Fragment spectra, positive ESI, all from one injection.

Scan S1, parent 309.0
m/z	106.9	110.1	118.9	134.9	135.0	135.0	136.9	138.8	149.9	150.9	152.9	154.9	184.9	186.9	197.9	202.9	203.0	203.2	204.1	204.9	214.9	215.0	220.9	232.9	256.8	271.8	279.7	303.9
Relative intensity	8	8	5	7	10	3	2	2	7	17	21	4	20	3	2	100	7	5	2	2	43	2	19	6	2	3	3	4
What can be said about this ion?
Reads as inorganic or metal-containing ion. Retention 207 s.

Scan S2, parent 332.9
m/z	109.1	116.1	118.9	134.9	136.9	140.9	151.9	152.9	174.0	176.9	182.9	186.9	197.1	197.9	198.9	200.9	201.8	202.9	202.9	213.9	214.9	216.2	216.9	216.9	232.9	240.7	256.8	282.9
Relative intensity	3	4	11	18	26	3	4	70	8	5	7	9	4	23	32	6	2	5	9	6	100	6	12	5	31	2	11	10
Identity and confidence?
Reads as inorganic or metal-containing ion. A better scan would help confirm this. Retention 215 s.

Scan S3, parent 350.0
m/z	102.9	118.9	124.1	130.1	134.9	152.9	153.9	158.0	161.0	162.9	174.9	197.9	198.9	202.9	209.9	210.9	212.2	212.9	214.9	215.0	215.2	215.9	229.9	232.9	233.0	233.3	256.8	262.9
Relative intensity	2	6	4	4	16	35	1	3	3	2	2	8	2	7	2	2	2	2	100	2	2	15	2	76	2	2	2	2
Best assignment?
Reads as inorganic or metal-containing ion. Retention 219 s.

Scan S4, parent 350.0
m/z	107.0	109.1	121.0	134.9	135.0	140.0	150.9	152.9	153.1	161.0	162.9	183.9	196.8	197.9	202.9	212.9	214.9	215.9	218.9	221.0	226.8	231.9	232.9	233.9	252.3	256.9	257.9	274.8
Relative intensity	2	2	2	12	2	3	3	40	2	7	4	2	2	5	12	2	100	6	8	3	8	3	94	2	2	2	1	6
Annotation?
Reads as inorganic or metal-containing ion. Retention 29 s.

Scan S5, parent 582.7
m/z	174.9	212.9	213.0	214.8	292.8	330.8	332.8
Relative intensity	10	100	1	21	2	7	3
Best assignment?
Reads as inorganic or metal-containing ion. Retention 137 s.

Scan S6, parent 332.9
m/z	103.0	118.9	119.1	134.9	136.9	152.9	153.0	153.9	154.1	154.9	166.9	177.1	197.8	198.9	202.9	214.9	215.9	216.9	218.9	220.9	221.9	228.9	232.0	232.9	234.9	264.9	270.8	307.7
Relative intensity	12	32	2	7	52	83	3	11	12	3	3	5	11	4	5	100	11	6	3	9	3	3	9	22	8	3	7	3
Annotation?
Reads as inorganic or metal-containing ion. Retention 189 s.

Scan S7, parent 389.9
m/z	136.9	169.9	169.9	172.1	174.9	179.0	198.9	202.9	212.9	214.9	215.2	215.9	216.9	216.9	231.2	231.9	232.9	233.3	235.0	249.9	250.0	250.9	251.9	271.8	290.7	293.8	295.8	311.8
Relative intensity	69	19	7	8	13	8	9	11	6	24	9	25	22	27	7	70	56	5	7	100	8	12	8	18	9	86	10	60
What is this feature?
Reads as inorganic or metal-containing ion. Retention 192 s.

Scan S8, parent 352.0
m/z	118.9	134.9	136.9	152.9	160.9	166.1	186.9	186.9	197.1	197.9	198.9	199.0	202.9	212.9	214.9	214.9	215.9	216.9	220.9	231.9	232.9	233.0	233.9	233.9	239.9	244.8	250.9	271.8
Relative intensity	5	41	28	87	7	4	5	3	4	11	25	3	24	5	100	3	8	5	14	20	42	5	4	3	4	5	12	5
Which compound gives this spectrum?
Reads as inorganic or metal-containing ion. Retention 179 s.

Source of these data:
Instrument: 6530 QTOF
Run details: run type: blank
Dataset: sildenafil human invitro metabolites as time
